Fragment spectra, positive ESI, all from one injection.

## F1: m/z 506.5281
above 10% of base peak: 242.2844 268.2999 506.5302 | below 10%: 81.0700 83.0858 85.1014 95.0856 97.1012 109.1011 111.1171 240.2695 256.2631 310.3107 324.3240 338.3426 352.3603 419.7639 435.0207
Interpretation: Likely formula C34H67NO ([M+H]+, ion C34H68NO+). RT = 423 s.
Assigned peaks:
m/z 81.0700 C6H9+
m/z 83.0858 C6H11+
m/z 85.1014 C6H13+
m/z 95.0856 C7H11+
m/z 97.1012 C7H13+
m/z 111.1171 C8H15+
m/z 240.2695 C16H34N+
m/z 242.2844 C16H36N+
m/z 256.2631 C16H34NO+
m/z 268.2999 C18H38N+
m/z 310.3107 C20H40NO+
m/z 352.3603 C23H46NO+
m/z 506.5302 C34H68NO+ (precursor)
Chance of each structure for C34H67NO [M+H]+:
N-[(Z)-octadec-9-enyl]hexadecanamide, CCCCCCCCC=CCCCCCCCCNC(=O)CCCCCCCCCCCCCCC, p=0.28
N-hexadecyloctadec-9-enamide, CCCCCCCCC=CCCCCCCCC(=O)NCCCCCCCCCCCCCCCC, p=0.16
something else, p=0.56

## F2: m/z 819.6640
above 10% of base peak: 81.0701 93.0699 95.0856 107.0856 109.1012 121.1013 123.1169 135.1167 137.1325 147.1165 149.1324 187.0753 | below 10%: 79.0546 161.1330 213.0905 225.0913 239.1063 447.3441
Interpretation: Low-mass fragments fit 161.1330 C12H17+, 137.1325 C10H17+, 123.1169 C9H15+, 121.1013 C9H13+, 109.1012 C8H13+, 107.0856 C8H11+, 95.0856 C7H11+, 93.0699 C7H9+, 81.0701 C6H9+, 79.0546 C6H7+. RT = 417 s

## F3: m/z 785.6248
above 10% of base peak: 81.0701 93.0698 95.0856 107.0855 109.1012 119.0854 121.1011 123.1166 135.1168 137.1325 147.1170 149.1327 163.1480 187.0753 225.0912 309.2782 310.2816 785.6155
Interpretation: [M+H]+ of C56H80O2; a weak lead is menaquinone-9, CC(C)=CCCC(C)=CCCC(C)=CCCC(C)=CCCC(C)=CCCC(C)=CCCC(C)=CCCC(C)=CCCC(C)=CCC1=C(C)C(=O)c2ccccc2C1=O or something close to it. RT = 416 s.
Assigned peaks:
m/z 81.0701 C6H9+
m/z 93.0698 C7H9+
m/z 95.0856 C7H11+
m/z 107.0855 C8H11+
m/z 109.1012 C8H13+
m/z 119.0854 C9H11+
m/z 121.1011 C9H13+
m/z 123.1166 C9H15+
m/z 135.1168 C10H15+
m/z 137.1325 C10H17+
m/z 147.1170 C11H15+
m/z 149.1327 C11H17+
m/z 163.1480 C12H19+
m/z 187.0753 C12H11O2+
m/z 225.0912 C15H13O2+
m/z 309.2782 C20H37O2+
m/z 785.6155 C56H81O2+ (precursor)
Chance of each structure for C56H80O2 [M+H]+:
menaquinone-9, CC(C)=CCCC(C)=CCCC(C)=CCCC(C)=CCCC(C)=CCCC(C)=CCCC(C)=CCCC(C)=CCCC(C)=CCC1=C(C)C(=O)c2ccccc2C1=O, p=0.38
something else, p=0.62

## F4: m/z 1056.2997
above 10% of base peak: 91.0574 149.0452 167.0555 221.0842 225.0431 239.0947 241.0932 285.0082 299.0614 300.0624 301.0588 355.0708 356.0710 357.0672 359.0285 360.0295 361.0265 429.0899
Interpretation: Likely siloxane background ion. RT = 425 s

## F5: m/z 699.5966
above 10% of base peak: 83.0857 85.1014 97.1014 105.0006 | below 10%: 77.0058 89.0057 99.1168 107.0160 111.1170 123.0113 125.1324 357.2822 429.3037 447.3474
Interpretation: Best ion formula, uncertain: C42H83O5S+. RT = 418 s.
Assigned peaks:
m/z 77.0058 C2H5OS+
m/z 83.0857 C6H11+
m/z 85.1014 C6H13+
m/z 97.1014 C7H13+
m/z 105.0006 C3H5O2S+
m/z 107.0160 C3H7O2S+
m/z 111.1170 C8H15+
m/z 123.0113 C3H7O3S+
m/z 429.3037 C24H45O4S+
Chance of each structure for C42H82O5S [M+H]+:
octadecyl 3-(3-octadecoxy-3-oxopropyl)sulfinylpropanoate, CCCCCCCCCCCCCCCCCCOC(=O)CCS(=O)CCC(=O)OCCCCCCCCCCCCCCCCCC, p=0.23
CC(C)CCCCCCCCCCCCCCCOC(=O)CC[S+]([O-])CCC(=O)OCCCCCCCCCCCCCCCC(C)C (in silico), p=0.03
something else, p=0.74

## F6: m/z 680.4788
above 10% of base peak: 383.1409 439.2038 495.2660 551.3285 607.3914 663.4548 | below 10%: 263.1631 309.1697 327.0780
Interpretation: [M+NH4]+ of C42H63O4P, probably Tris(2,4-di-tert-butylphenyl)phosphate, CC(C)(C)c1ccc(OP(=O)(Oc2ccc(C(C)(C)C)cc2C(C)(C)C)Oc2ccc(C(C)(C)C)cc2C(C)(C)C)c(C(C)(C)C)c1. Likely class: Organic phosphoric acids and derivatives. RT = 420 s.
Assigned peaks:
m/z 383.1409 C22H24O4P+
m/z 439.2038 C26H32O4P+
m/z 495.2660 C30H40O4P+
m/z 551.3285 C34H48O4P+
m/z 607.3914 C38H56O4P+
m/z 663.4548 C42H64O4P+
Chance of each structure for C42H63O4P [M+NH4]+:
Tris(2,4-di-tert-butylphenyl)phosphate, CC(C)(C)c1ccc(OP(=O)(Oc2ccc(C(C)(C)C)cc2C(C)(C)C)Oc2ccc(C(C)(C)C)cc2C(C)(C)C)c(C(C)(C)C)c1, p=0.84
something else, p=0.16

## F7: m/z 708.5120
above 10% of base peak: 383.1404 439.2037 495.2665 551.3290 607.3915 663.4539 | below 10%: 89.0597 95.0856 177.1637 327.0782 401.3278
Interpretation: Neutral losses: C2H7N to 663.4539. Low-mass fragments fit 89.0597 C4H9O2+. RT = 421 s

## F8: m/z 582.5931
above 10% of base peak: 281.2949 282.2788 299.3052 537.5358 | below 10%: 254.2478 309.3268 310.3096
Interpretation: [M+NH4]+ of C36H72N2O2; a weak lead is N-[2-(hexadecanoylamino)ethyl]octadecanamide, CCCCCCCCCCCCCCCCCC(=O)NCCNC(=O)CCCCCCCCCCCCCCC or something close to it. RT = 424 s.
Assigned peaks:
m/z 254.2478 C16H32NO+
m/z 281.2949 C18H37N2+
m/z 282.2788 C18H36NO+
m/z 299.3052 C18H39N2O+
m/z 310.3096 C20H40NO+
m/z 537.5358 C34H69N2O2+
Chance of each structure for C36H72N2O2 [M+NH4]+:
N-[2-(hexadecanoylamino)ethyl]octadecanamide, CCCCCCCCCCCCCCCCCC(=O)NCCNC(=O)CCCCCCCCCCCCCCC, p=0.65
something else, p=0.35

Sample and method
Acquired on: Q-Exactive
Study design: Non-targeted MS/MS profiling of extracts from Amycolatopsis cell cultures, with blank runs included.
Method: Q-Exactive LC-MS/MS
Run type: blank
Project: Amycolatopsis Extracts
Keywords: Amycolatopsis, LC-MS/MS, extracts
Accession: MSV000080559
